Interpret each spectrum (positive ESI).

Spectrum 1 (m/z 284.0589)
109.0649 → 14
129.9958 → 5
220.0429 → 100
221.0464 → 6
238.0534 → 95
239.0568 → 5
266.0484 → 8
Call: C12H14NO5S+; most likely C12H13NO5S as [M+H]+. No structure assigned. Observed at 4.1 min.
Peaks:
  m/z 109.0649 C7H9O+
  m/z 129.9958 C4H4NO2S+
  m/z 220.0429 C11H10NO2S+ (CH2O2 + H2O lost)
  m/z 238.0534 C11H12NO3S+ (CH2O2 lost)
  m/z 266.0484 C12H12NO4S+ (H2O lost)

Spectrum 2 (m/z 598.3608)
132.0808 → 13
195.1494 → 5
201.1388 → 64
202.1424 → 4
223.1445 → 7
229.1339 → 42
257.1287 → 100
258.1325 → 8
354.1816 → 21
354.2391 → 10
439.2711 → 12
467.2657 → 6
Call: C32H48N5O6+; most likely C32H47N5O6 as [M+H]+. No structure assigned. Class: Carboxylic acids and derivatives. Observed at 4.2 min.
Peaks:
  m/z 132.0808 C9H10N+
  m/z 195.1494 C11H19N2O+
  m/z 201.1388 C13H17N2+
  m/z 223.1445 C12H19N2O2+
  m/z 229.1339 C14H17N2O+
  m/z 257.1287 C15H17N2O2+
  m/z 354.1816 C20H24N3O3+
  m/z 354.2391 C18H32N3O4+
  m/z 439.2711 C25H35N4O3+
  m/z 467.2657 C26H35N4O4+

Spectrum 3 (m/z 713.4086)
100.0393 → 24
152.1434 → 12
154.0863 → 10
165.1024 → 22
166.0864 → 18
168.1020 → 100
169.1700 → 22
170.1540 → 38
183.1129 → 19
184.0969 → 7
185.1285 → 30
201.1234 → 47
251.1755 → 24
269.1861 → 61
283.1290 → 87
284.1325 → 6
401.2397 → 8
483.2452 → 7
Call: By mass alone: 170.1540 C10H20NO+, 169.1700 C10H21N2+, 168.1020 C9H14NO2+, 166.0864 C9H12NO2+, 165.1024 C9H13N2O+, 154.0863 C8H12NO2+, 152.1434 C10H18N+, 100.0393 C4H6NO2+. Candidate ion formulas, none certain: C33H57N6O11+ 0.48. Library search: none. Observed at 4.2 min.

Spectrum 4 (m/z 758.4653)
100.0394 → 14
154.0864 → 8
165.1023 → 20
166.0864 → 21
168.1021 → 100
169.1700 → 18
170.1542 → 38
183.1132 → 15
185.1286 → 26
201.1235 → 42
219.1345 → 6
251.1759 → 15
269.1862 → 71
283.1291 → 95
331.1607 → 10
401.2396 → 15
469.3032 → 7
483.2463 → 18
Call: By mass alone: 170.1542 C10H20NO+, 169.1700 C10H21N2+, 168.1021 C9H14NO2+, 166.0864 C9H12NO2+, 165.1023 C9H13N2O+, 154.0864 C8H12NO2+, 100.0394 C4H6NO2+. Formula: undetermined. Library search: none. Observed at 4.2 min.

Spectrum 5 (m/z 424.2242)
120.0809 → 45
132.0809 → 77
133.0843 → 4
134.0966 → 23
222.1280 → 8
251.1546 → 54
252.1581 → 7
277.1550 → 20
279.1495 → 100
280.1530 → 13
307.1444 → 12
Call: C24H30N3O4+; most likely C24H29N3O4 as [M+H]+. No structure assigned. Class: Carboxylic acids and derivatives. Observed at 4.3 min.
Peaks:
  m/z 120.0809 C8H10N+
  m/z 132.0809 C9H10N+
  m/z 134.0966 C9H12N+
  m/z 222.1280 C16H16N+
  m/z 251.1546 C17H19N2+
  m/z 277.1550 C15H21N2O3+
  m/z 279.1495 C18H19N2O+
  m/z 307.1444 C19H19N2O2+

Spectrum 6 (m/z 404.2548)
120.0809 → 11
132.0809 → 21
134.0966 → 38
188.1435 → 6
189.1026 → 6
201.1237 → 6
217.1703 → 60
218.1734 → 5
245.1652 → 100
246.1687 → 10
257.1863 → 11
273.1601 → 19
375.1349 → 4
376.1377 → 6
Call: C22H34N3O4+; most likely C22H33N3O4 as [M+H]+. No structure assigned. Class: Carboxylic acids and derivatives. Observed at 4.5 min.
Peaks:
  m/z 120.0809 C8H10N+
  m/z 132.0809 C9H10N+
  m/z 134.0966 C9H12N+
  m/z 188.1435 C13H18N+
  m/z 189.1026 C11H13N2O+
  m/z 217.1703 C14H21N2+
  m/z 245.1652 C15H21N2O+
  m/z 257.1863 C13H25N2O3+
  m/z 273.1601 C16H21N2O2+

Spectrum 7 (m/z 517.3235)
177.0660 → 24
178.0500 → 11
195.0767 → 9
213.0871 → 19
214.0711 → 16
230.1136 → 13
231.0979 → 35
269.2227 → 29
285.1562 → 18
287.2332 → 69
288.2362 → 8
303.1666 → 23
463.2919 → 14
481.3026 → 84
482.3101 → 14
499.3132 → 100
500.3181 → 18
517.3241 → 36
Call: Ion formula probably C24H45N4O8+. Observed at 4.6 min.
Peaks:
  m/z 177.0660 C9H9N2O2+
  m/z 178.0500 C9H8NO3+
  m/z 195.0767 C9H11N2O3+
  m/z 213.0871 C9H13N2O4+
  m/z 214.0711 C9H12NO5+
  m/z 230.1136 C9H16N3O4+
  m/z 231.0979 C9H15N2O5+
  m/z 269.2227 C15H29N2O2+
  m/z 285.1562 C12H21N4O4+
  m/z 287.2332 C15H31N2O3+
  m/z 303.1666 C12H23N4O5+
  m/z 463.2919 C24H39N4O5+ (3 H2O lost)
  m/z 481.3026 C24H41N4O6+ (2 H2O lost)
  m/z 482.3101 C24H42N4O6+•
  m/z 499.3132 C24H43N4O7+ (H2O lost)
  m/z 517.3241 precursor

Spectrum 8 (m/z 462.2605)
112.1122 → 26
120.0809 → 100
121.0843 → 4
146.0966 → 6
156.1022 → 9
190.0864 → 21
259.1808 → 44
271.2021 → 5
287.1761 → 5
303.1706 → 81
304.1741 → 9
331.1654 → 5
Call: C24H36N3O6+; most likely C24H35N3O6 as [M+H]+. No structure assigned. Class: Carboxylic acids and derivatives. Observed at 5.0 min.
Peaks:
  m/z 112.1122 C7H14N+
  m/z 120.0809 C8H10N+
  m/z 146.0966 C10H12N+
  m/z 156.1022 C8H14NO2+
  m/z 190.0864 C11H12NO2+
  m/z 259.1808 C16H23N2O+
  m/z 271.2021 C14H27N2O3+
  m/z 287.1761 C17H23N2O2+
  m/z 303.1706 C17H23N2O3+
  m/z 331.1654 C18H23N2O4+

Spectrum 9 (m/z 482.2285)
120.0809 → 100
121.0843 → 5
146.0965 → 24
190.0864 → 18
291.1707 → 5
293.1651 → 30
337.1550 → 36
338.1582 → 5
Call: C26H32N3O6+; most likely C26H31N3O6 as [M+H]+. No structure assigned. Observed at 5.0 min.
Peaks:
  m/z 120.0809 C8H10N+
  m/z 146.0965 C10H12N+
  m/z 190.0864 C11H12NO2+
  m/z 291.1707 C16H23N2O3+
  m/z 293.1651 C19H21N2O+
  m/z 337.1550 C20H21N2O3+

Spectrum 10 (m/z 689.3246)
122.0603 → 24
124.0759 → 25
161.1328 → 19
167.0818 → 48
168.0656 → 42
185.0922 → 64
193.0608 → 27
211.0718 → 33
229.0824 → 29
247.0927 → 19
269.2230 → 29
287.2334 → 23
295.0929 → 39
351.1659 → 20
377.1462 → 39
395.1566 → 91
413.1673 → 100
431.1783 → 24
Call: By mass alone: 168.0656 C8H10NO3+, 167.0818 C8H11N2O2+, 161.1328 C12H17+, 124.0759 C7H10NO+, 122.0603 C7H8NO+. Candidate ion formulas, none certain: C30H49N4O14+ 0.12. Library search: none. Observed at 5.1 min.

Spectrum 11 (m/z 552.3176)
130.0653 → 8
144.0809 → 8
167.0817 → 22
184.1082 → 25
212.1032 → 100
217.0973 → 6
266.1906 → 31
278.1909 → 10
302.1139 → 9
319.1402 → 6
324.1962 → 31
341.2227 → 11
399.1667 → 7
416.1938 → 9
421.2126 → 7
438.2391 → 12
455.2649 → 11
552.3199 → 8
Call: By mass alone: 167.0817 C8H11N2O2+, 144.0809 C10H10N+, 130.0653 C9H8N+. Candidate ion formulas, none certain: C30H42N5O5+ 0.18. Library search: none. Observed at 5.4 min.

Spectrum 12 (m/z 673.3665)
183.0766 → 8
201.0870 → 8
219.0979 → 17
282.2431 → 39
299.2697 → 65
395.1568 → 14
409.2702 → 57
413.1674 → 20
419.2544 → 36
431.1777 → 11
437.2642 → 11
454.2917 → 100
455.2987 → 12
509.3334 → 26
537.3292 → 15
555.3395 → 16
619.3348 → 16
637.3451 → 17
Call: Precursor loses 2 H2O to 637.3451, 3 H2O to 619.3348. Formula: undetermined. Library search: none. Observed at 5.4 min.

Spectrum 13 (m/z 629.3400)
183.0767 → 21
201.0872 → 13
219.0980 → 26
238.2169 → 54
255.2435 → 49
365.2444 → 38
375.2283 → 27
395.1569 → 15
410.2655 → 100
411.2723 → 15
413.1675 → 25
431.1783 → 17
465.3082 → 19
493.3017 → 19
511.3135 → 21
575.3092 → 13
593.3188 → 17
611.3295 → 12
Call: Precursor loses H2O to 611.3295, 2 H2O to 593.3188, 3 H2O to 575.3092. Candidate ion formulas, none certain: C29H49N4O11+ 0.76. Top candidate: [M+H]+ of C29H48N4O11. If C29H49N4O11+: main product ions: 611.3295 C29H47N4O10+, 593.3188 C29H45N4O9+, 575.3092 C29H43N4O8+, 511.3135 C25H43N4O7+, 465.3082 C24H41N4O5+, 431.1783 C17H27N4O9+, 413.1675 C17H25N4O8+, 410.2655 C21H36N3O5+, 395.1569 C17H23N4O7+, 375.2283 C21H31N2O4+, 365.2444 C20H33N2O4+, 255.2435 C15H31N2O+, 238.2169 C15H28NO+, 219.0980 C8H15N2O5+, 201.0872 C8H13N2O4+, 183.0767 C8H11N2O3+. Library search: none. Observed at 5.5 min.

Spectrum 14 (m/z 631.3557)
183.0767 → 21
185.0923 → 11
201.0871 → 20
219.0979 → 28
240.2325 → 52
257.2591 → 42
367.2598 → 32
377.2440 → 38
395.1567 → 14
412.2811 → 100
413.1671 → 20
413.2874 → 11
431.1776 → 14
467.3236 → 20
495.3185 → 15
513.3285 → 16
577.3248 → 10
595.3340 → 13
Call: Precursor loses 2 H2O to 595.3340, 3 H2O to 577.3248. Candidate ion formulas, none certain: C29H51N4O11+ 0.27. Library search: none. Observed at 5.9 min.

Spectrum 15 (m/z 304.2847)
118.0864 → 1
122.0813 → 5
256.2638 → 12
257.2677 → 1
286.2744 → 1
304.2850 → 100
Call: Tentatively N,N-bis(2-hydroxyethyl)tridecan-1-amine oxide, CCCCCCCCCCCCC[N+]([O-])(CCO)CCO or a related isomer (C17H37NO3, [M+H]+). Class: Organonitrogen compounds. Observed at 6.1 min.
Peaks:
  m/z 118.0864 C5H12NO2+
  m/z 122.0813 C4H12NO3+
  m/z 256.2638 C16H34NO+ (CH4O2 lost)
  m/z 286.2744 C17H36NO2+ (H2O lost)
  m/z 304.2850 precursor
Candidates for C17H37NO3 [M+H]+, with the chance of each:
  N,N-bis(2-hydroxyethyl)tridecan-1-amine oxide, CCCCCCCCCCCCC[N+]([O-])(CCO)CCO, p=0.69
  not listed, p=0.31

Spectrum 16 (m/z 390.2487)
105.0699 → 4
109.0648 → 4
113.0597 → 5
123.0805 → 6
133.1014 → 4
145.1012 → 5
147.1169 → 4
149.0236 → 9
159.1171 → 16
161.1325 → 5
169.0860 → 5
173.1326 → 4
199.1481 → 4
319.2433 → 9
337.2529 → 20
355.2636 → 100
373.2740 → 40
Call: Ion formula probably C19H36NO7+. This scan alone may not settle the call. Some main peaks are unassigned, so the spectrum may be mixed. Observed at 6.1 min.

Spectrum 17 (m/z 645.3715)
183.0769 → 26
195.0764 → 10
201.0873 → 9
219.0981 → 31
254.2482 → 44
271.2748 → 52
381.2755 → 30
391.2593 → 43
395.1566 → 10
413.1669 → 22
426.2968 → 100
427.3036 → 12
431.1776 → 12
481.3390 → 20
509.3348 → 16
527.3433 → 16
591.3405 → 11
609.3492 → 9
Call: Precursor loses 3 H2O to 591.3405. Candidate ion formulas, none certain: C30H53N4O11+ 0.30. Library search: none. Observed at 6.2 min.

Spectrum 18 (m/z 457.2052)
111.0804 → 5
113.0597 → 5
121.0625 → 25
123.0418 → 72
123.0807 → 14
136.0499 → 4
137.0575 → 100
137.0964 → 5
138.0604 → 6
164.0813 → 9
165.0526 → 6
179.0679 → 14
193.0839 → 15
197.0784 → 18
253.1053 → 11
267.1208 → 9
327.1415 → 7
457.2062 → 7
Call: C20H34NaO10+; most likely C20H34O10 as [M+Na]+. No structure assigned. Observed at 6.6 min.
Peaks:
  m/z 111.0804 C7H11O+
  m/z 113.0597 C6H9O2+
  m/z 121.0625 C6H10NaO+
  m/z 123.0418 C5H8NaO2+
  m/z 123.0807 C8H11O+
  m/z 137.0575 C6H10NaO2+
  m/z 137.0964 C9H13O+
  m/z 165.0526 C7H10NaO3+
  m/z 179.0679 C8H12NaO3+
  m/z 193.0839 C9H14NaO3+
  m/z 197.0784 C8H14NaO4+
  m/z 253.1053 C11H18NaO5+
  m/z 267.1208 C12H20NaO5+
  m/z 327.1415 C14H24NaO7+
  m/z 457.2062 precursor

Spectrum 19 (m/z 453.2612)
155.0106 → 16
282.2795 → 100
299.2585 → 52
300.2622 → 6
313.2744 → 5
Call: Ion formula probably C21H42O8P+. Some main peaks are unassigned, so the spectrum may be mixed. Observed at 7.3 min.

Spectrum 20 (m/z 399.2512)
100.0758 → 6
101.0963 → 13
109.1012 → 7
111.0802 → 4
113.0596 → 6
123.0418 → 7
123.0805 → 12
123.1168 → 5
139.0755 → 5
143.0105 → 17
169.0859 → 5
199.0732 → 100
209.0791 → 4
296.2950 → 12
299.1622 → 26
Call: [M+H]+ of C18H39O7P, probably Tri(butoxyethyl)phosphate, CCCCOCCOP(=O)(OCCOCCCC)OCCOCCCC. Class: Organic phosphoric acids and derivatives. Observed at 7.5 min.
Peaks:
  m/z 101.0963 C6H13O+ (piece *CCOCCCC)
  m/z 109.1012 C8H13+
  m/z 111.0802 C7H11O+
  m/z 113.0596 C6H9O2+
  m/z 123.0805 C8H11O+
  m/z 123.1168 C9H15+
  m/z 139.0755 C8H11O2+
  m/z 143.0105 C2H8O5P+
  m/z 169.0859 C9H13O3+
  m/z 199.0732 C6H16O5P+
  m/z 299.1622 C12H28O6P+ (piece *OP(=O)(OCCOCCCC)OCCOCCCC)
Candidates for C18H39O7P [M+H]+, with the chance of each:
  Tri(butoxyethyl)phosphate, CCCCOCCOP(=O)(OCCOCCCC)OCCOCCCC, p=0.86
  not listed, p=0.14

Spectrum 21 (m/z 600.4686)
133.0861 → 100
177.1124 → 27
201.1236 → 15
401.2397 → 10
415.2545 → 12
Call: [M+NH4]+ of C30H62O10; probably Polidocanol, CCCCCCCCCCCCOCCOCCOCCOCCOCCOCCOCCOCCOCCO or a near isomer. Class: Organooxygen compounds. Observed at 7.8 min.
Peaks:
  m/z 133.0861 C6H13O3+
  m/z 177.1124 C8H17O4+
  m/z 401.2397 C17H37O10+
  m/z 415.2545 C18H39O10+
Candidates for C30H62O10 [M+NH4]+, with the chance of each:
  Polidocanol, CCCCCCCCCCCCOCCOCCOCCOCCOCCOCCOCCOCCOCCO, p=0.76
  not listed, p=0.24

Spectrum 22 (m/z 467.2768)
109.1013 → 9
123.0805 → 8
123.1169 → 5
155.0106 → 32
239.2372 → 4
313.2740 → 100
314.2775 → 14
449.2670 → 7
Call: Probably LPG 16:0, C22H45O9P, as [M+H-H2O]+. Observed at 7.8 min.
Peaks:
  m/z 109.1013 C8H13+
  m/z 123.0805 C8H11O+
  m/z 123.1169 C9H15+
  m/z 155.0106 C3H8O5P+
  m/z 239.2372 C16H31O+
  m/z 313.2740 C19H37O3+
  m/z 449.2670 C22H42O7P+ (H2O lost)

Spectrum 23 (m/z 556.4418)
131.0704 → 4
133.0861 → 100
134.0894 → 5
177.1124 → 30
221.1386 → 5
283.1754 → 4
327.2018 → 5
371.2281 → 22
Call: Tentatively Octaethylene glycol monododecyl ether, CCCCCCCCCCCCOCCOCCOCCOCCOCCOCCOCCOCCO or a related isomer (C28H58O9, [M+NH4]+). Class: Organooxygen compounds. Observed at 7.8 min.
Peaks:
  m/z 131.0704 C6H11O3+
  m/z 133.0861 C6H13O3+
  m/z 177.1124 C8H17O4+
  m/z 221.1386 C10H21O5+
  m/z 283.1754 C12H27O7+
  m/z 327.2018 C14H31O8+
  m/z 371.2281 C16H35O9+
Candidates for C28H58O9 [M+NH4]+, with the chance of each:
  Octaethylene glycol monododecyl ether, CCCCCCCCCCCCOCCOCCOCCOCCOCCOCCOCCOCCO, p=0.68
  not listed, p=0.32

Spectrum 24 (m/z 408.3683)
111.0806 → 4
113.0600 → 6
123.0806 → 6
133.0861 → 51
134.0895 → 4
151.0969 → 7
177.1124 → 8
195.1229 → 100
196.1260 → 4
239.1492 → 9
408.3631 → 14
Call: Tentatively 2-[2-[2-(2-tetradecoxyethoxy)ethoxy]ethoxy]ethanol, CCCCCCCCCCCCCCOCCOCCOCCOCCO or a related isomer (C22H46O5, [M+NH4]+). Class: Organooxygen compounds. Observed at 7.8 min.
Peaks:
  m/z 111.0806 C7H11O+
  m/z 113.0600 C6H9O2+
  m/z 123.0806 C8H11O+
  m/z 151.0969 C6H15O4+
  m/z 195.1229 C8H19O5+
Candidates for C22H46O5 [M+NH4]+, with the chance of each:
  2-[2-[2-(2-tetradecoxyethoxy)ethoxy]ethoxy]ethanol, CCCCCCCCCCCCCCOCCOCCOCCOCCO, p=0.69
  not listed, p=0.31

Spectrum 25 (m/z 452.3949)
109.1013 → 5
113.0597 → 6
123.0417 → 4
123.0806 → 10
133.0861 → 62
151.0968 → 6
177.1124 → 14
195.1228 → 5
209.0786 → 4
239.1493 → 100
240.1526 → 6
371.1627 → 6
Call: C24H54NO6+; most likely C24H50O6 as [M+NH4]+. No structure assigned. Class: Organooxygen compounds. Observed at 7.8 min.
Peaks:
  m/z 109.1013 C8H13+
  m/z 113.0597 C6H9O2+
  m/z 123.0806 C8H11O+
  m/z 151.0968 C6H15O4+
  m/z 195.1228 C8H19O5+
  m/z 239.1493 C10H23O6+
Candidates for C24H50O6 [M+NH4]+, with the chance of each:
  CCCCCCCCCCCCCCOCCOCCOCCOCCOCCO, p=0.30
  CCCCCCCCCCCCC(C)OCCOCCOCCOCCOCCO (in silico), p=0.05
  not listed, p=0.65

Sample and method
Organism: Streptomyces sp. CF124
Instrument: Q Exactive
Study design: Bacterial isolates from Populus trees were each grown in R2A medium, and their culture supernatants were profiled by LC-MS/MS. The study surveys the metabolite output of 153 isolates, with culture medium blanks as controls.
Sample metadata: extract: methanol-water (1:1); method: C18 reverse phase, positive mode, Q Exactive; strain: Streptomyces sp. CF124; medium: R2A; material: culture supernatant
Dataset: Populus trees 153 microbial isolates
Accession: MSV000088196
